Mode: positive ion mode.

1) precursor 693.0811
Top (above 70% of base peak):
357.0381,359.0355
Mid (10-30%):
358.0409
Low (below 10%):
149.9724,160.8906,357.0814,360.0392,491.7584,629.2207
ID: Candidate ion formulas, none certain: C29H22N2NaO17+ (score 0.09, explains 78%). Retention 1.7 min.

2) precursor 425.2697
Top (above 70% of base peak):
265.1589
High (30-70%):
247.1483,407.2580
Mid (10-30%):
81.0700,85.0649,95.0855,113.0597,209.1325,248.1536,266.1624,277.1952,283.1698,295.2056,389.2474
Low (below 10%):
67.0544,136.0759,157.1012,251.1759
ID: Candidate ion formulas, none certain: C27H37O4+ (score 0.76, explains 82%). Assuming C27H37O4+: fragment formulas: 407.2580 C27H35O3+, 389.2474 C27H33O2+, 295.2056 C21H27O+, 283.1698 C19H23O2+, 277.1952 C21H25+, 265.1589 C19H21O+, 247.1483 C19H19+, 209.1325 C16H17+, 157.1012 C12H13+, 113.0597 C6H9O2+, 95.0855 C7H11+, 85.0649 C5H9O+, 81.0700 C6H9+, 67.0544 C5H7+. Retention 3.7 min.

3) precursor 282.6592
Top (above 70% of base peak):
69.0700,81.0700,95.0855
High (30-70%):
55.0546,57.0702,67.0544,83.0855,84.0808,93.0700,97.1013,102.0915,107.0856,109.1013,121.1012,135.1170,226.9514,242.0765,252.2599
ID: By mass alone: 81.0700 C6H9+, 69.0700 C5H9+, 67.0544 C5H7+, 57.0702 C4H9+, 55.0546 C4H7+. Retention 5.8 min.

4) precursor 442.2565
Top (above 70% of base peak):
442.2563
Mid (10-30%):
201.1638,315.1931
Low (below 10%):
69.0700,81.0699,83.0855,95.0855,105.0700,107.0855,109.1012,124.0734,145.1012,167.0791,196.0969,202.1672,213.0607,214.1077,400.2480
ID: Candidate ion formulas, none certain: C19H41NO8P+ (score 0.84, explains 81%); C24H37NNaO5+ (score 0.10, explains 92%). The first would be C19H40NO8P as [M+H]+. Assuming C19H41NO8P+: main product ions: 315.1931 C13H32O6P+, 214.1077 C10H16NO4+, 201.1638 C15H21+, 196.0969 C10H14NO3+, 145.1012 C11H13+, 109.1012 C8H13+, 107.0855 C8H11+, 105.0700 C8H9+, 95.0855 C7H11+, 83.0855 C6H11+, 81.0699 C6H9+, 69.0700 C5H9+. Retention 7.0 min.

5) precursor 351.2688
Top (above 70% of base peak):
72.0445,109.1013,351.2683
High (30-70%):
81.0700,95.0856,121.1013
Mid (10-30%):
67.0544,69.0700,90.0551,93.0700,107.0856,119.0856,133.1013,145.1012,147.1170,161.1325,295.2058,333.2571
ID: Losses from the precursor: C4H8 to 295.2058. By mass alone: 161.1325 C12H17+, 147.1170 C11H15+, 145.1012 C11H13+, 133.1013 C10H13+, 119.0856 C9H11+, 109.1013 C8H13+, 107.0856 C8H11+, 95.0856 C7H11+, 93.0700 C7H9+, 90.0551 C3H8NO2+, 81.0700 C6H9+, 72.0445 C3H6NO+, 69.0700 C5H9+, 67.0544 C5H7+. Retention 7.9 min.

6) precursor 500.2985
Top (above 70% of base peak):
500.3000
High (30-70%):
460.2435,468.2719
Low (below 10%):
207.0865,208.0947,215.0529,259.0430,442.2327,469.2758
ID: Best ion formula, uncertain: C27H43NNaO6+. This ion alone may not settle the call. Retention 7.9 min.

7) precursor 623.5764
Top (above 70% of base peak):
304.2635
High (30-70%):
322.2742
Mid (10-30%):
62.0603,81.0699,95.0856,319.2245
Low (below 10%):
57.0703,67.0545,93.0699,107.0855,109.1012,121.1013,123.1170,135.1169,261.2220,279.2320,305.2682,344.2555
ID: By mass alone: 135.1169 C10H15+, 109.1012 C8H13+, 95.0856 C7H11+, 81.0699 C6H9+, 67.0545 C5H7+, 62.0603 C2H8NO+. Retention 10.0 min.

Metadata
Sample origin: Alternaria
MS platform: Q Exactive
Material: fungal culture extract
Extract: ethyl acetate
Time: 3 weeks
Method: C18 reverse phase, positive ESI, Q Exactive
Data set: Chemical and Genetic Fungal Diversity
Accession: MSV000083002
